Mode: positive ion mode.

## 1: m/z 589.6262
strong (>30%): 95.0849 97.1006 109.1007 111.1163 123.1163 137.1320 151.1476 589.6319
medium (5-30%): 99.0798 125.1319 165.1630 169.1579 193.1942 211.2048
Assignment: Tentative formulas, best first: C41H81O+ 0.89. Top candidate: [M+H]+ of C41H80O. Assuming C41H81O+: assigned ions: 211.2048 C14H27O+, 193.1942 C14H25+, 169.1579 C11H21O+, 165.1630 C12H21+, 151.1476 C11H19+, 137.1320 C10H17+, 125.1319 C9H17+, 123.1163 C9H15+, 111.1163 C8H15+, 109.1007 C8H13+, 99.0798 C6H11O+, 97.1006 C7H13+, 95.0849 C7H11+. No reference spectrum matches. It comes off at 69.9 min.

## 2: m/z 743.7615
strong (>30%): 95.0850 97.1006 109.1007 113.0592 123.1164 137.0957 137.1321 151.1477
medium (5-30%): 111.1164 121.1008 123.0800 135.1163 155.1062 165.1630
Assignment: Tentative formulas, best first: C51H99O2+ 0.87. Top candidate: [M+H]+ of C51H98O2. Assuming C51H99O2+: fragment formulas: 165.1630 C12H21+, 155.1062 C9H15O2+, 151.1477 C11H19+, 137.1321 C10H17+, 137.0957 C9H13O+, 135.1163 C10H15+, 123.1164 C9H15+, 123.0800 C8H11O+, 121.1008 C9H13+, 113.0592 C6H9O2+, 111.1164 C8H15+, 109.1007 C8H13+, 97.1006 C7H13+, 95.0850 C7H11+. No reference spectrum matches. It comes off at 71.1 min.

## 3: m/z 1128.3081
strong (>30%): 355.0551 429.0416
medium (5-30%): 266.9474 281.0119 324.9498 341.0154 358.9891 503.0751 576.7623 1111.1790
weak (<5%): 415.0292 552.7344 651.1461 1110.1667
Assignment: Reads as siloxane background ion. A better scan would help confirm this. Confidence 0.93. It comes off at 69.9 min.

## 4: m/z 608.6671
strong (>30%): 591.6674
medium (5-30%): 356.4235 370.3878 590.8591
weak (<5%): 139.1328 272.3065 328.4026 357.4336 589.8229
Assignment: Ion formula probably C41H86NO+. Confidence 0.80. It comes off at 70.2 min.

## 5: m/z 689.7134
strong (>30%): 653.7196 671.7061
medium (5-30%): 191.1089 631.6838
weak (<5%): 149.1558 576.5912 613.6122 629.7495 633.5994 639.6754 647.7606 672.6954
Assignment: Ion formula probably C47H93O2+. Confidence 0.81. It comes off at 70.0 min.
Fragment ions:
- 671.7061 C47H91O+

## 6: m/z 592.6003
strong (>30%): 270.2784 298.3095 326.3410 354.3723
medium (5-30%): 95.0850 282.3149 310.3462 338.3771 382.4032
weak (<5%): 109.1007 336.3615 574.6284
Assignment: Ion formula probably C39H78NO2+. Confidence 0.90. It comes off at 70.7 min.
Fragment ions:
- 382.4032 C25H52NO+
- 354.3723 C23H48NO+
- 338.3771 C23H48N+
- 326.3410 C21H44NO+
- 310.3462 C21H44N+
- 298.3095 C19H40NO+
- 282.3149 C19H40N+
- 270.2784 C17H36NO+
- 95.0850 C7H11+

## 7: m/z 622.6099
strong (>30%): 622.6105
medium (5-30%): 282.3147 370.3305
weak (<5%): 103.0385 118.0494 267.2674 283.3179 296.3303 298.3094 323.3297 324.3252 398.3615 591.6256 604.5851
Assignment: Ion formula probably C40H80NO3+. A better scan would help confirm this. Confidence 0.72. It comes off at 69.8 min.
Fragment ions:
- 622.6105 C40H80NO3+ precursor
- 398.3615 C24H48NO3+
- 370.3305 C22H44NO3+
- 324.3252 C21H42NO+
- 323.3297 C22H43O+
- 298.3094 C19H40NO+
- 296.3303 C20H42N+
- 282.3147 C19H40N+
- 267.2674 C18H35O+
- 118.0494 C4H8NO3+
- 103.0385 C4H7O3+

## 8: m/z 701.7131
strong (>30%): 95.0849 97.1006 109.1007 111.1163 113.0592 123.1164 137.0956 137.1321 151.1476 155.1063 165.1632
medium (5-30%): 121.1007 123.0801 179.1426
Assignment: Ion formula probably C48H93O2+. A better scan would help confirm this. Confidence 0.80. It comes off at 69.9 min.
Fragment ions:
- 179.1426 C12H19O+
- 165.1632 C12H21+
- 155.1063 C9H15O2+
- 151.1476 C11H19+
- 137.1321 C10H17+
- 137.0956 C9H13O+
- 123.1164 C9H15+
- 123.0801 C8H11O+
- 121.1007 C9H13+
- 113.0592 C6H9O2+
- 111.1163 C8H15+
- 109.1007 C8H13+
- 97.1006 C7H13+
- 95.0849 C7H11+
Ranked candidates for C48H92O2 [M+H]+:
- triacontyl (9Z,12Z)-octadeca-9,12-dienoate, CCCCCC=CCC=CCCCCCCCC(=O)OCCCCCCCCCCCCCCCCCCCCCCCCCCCCCC (0.06)
- [(9Z,12Z)-octadeca-9,12-dienyl] triacontanoate, CCCCCC=CCC=CCCCCCCCCOC(=O)CCCCCCCCCCCCCCCCCCCCCCCCCCCCC (0.05)
- [(Z)-triacont-21-enyl] (Z)-octadec-9-enoate, CCCCCCCCC=CCCCCCCCCCCCCCCCCCCCCOC(=O)CCCCCCCC=CCCCCCCCC (0.03)
- none of these (0.86)

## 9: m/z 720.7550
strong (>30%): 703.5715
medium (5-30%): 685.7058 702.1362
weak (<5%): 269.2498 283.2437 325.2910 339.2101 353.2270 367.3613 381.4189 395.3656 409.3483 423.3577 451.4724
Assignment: Ion formula probably C48H98NO2+. A better scan would help confirm this. Much of the strong signal is not assigned to this ion. It comes off at 70.7 min.

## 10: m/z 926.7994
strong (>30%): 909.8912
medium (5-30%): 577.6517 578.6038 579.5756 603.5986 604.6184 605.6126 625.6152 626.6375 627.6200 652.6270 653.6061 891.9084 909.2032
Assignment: Ion formula probably C59H106NO6+. What was isolated is the M+2 isotope of that ion. It comes off at 71.3 min.

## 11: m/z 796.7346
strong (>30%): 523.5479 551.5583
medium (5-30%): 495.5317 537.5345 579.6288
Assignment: Ion formula probably C49H98NO6+. A better scan would help confirm this. It comes off at 71.4 min.

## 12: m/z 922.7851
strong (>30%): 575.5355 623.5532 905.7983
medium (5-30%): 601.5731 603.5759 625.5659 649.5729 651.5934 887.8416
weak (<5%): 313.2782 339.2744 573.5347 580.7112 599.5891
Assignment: Ion formula probably C59H104NO6+. A better scan would help confirm this. It comes off at 70.7 min.

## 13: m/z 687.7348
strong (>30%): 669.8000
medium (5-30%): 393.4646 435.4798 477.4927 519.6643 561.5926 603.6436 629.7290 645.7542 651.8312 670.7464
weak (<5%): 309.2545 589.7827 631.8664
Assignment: Reads as inorganic or metal-containing ion. Confidence 0.65. It comes off at 70.9 min.

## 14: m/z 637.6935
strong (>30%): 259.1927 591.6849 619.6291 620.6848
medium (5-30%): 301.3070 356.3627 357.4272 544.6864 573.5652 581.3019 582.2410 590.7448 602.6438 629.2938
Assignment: Reads as inorganic or metal-containing ion. Confidence 0.65. It comes off at 69.8 min.

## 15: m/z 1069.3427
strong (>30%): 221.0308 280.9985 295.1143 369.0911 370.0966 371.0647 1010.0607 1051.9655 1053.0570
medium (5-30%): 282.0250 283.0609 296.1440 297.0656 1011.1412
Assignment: Reads as siloxane background ion. A better scan would help confirm this. Confidence 0.93. It comes off at 69.9 min.

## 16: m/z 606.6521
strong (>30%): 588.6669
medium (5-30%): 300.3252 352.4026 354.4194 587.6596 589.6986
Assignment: Reads as inorganic or metal-containing ion. Confidence 0.65. It comes off at 70.7 min.

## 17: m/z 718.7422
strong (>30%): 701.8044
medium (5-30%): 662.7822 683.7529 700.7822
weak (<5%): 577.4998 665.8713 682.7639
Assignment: Ion formula probably C48H96NO2+. A better scan would help confirm this. Much of the strong signal is not assigned to this ion. It comes off at 69.9 min.

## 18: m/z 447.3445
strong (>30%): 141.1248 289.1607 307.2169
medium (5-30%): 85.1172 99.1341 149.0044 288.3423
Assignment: Ion formula probably C28H47O4+. A better scan would help confirm this. Much of the strong signal is not assigned to this ion. It comes off at 70.3 min.

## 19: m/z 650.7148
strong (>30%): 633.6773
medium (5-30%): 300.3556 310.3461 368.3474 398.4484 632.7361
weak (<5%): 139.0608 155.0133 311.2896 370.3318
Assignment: Ion formula probably C44H92NO+. A better scan would help confirm this. It comes off at 71.0 min.

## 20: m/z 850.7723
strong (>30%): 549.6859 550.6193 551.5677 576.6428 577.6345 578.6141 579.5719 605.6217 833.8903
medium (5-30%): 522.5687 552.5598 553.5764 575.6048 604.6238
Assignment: Ion formula probably C53H102NO6+. What was isolated is the M+2 isotope of that ion. It comes off at 71.4 min.

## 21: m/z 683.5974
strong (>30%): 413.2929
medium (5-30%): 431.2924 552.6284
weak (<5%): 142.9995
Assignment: Ion formula probably C42H83O4S+. A better scan would help confirm this. Much of the strong signal is not assigned to this ion. It comes off at 70.3 min.

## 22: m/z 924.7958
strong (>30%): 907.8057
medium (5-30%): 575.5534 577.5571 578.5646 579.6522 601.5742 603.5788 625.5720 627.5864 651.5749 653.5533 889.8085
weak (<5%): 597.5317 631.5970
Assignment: Ion formula C59H106NO6+; adduct and structure open. It comes off at 71.2 min.

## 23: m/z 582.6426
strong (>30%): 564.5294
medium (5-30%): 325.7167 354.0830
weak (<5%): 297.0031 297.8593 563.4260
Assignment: Reads as inorganic or metal-containing ion. Confidence 0.65. It comes off at 70.3 min.

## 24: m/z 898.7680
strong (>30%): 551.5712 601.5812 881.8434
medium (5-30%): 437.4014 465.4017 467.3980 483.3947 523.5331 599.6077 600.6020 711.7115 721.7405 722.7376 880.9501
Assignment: Ion formula probably C57H102NO6+. What was isolated is the M+2 isotope of that ion. It comes off at 70.1 min.

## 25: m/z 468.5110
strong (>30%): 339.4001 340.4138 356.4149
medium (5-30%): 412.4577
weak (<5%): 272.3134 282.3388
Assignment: Ion formula C31H66NO+; adduct and structure open. A better scan would help confirm this. Much of the strong signal is not assigned to this ion. It comes off at 70.9 min.

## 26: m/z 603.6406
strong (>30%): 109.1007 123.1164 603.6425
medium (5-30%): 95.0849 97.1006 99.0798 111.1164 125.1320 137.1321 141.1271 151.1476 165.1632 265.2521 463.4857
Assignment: Ion formula probably C42H83O+. Confidence 0.74. It comes off at 70.1 min.
Fragment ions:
- 603.6425 C42H83O+ precursor
- 463.4857 C32H63O+
- 265.2521 C18H33O+
- 165.1632 C12H21+
- 151.1476 C11H19+
- 141.1271 C9H17O+
- 137.1321 C10H17+
- 125.1320 C9H17+
- 123.1164 C9H15+
- 111.1164 C8H15+
- 109.1007 C8H13+
- 99.0798 C6H11O+
- 97.1006 C7H13+
- 95.0849 C7H11+

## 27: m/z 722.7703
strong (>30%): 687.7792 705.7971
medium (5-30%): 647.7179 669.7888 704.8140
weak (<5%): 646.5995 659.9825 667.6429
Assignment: Ion formula probably C48H100NO2+. A better scan would help confirm this. Much of the strong signal is not assigned to this ion. It comes off at 70.6 min.

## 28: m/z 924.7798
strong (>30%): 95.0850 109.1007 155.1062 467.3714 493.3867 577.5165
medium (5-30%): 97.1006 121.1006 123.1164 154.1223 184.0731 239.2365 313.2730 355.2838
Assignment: Ion formula probably C55H106NO9+. Confidence 0.56. It comes off at 70.1 min.
Fragment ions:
- 577.5165 C37H69O4+
- 493.3867 C30H53O5+
- 467.3714 C28H51O5+
- 355.2838 C21H39O4+
- 313.2730 C19H37O3+
- 239.2365 C16H31O+
- 184.0731 C9H12O4+•
- 155.1062 C9H15O2+
- 154.1223 C9H16NO+
- 123.1164 C9H15+
- 121.1006 C9H13+
- 109.1007 C8H13+
- 97.1006 C7H13+
- 95.0850 C7H11+

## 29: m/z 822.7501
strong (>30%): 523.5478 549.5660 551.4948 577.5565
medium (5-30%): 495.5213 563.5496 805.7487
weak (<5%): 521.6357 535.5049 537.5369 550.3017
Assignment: Ion formula C51H100NO6+; adduct and structure open. A better scan would help confirm this. It comes off at 71.3 min.

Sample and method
Source: Homo sapiens
MS platform: LTQ Orbitrap Velos
Study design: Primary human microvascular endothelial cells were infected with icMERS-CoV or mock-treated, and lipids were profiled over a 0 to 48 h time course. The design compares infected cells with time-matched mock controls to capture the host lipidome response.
Run details: extract: MPLEx chloroform phase (lipids); treatment: mock infection; material: primary human microvascular endothelial cells; method: lipidomics, positive mode, HSS T3 column, LTQ Orbitrap Velos; time: 36 h
Dataset: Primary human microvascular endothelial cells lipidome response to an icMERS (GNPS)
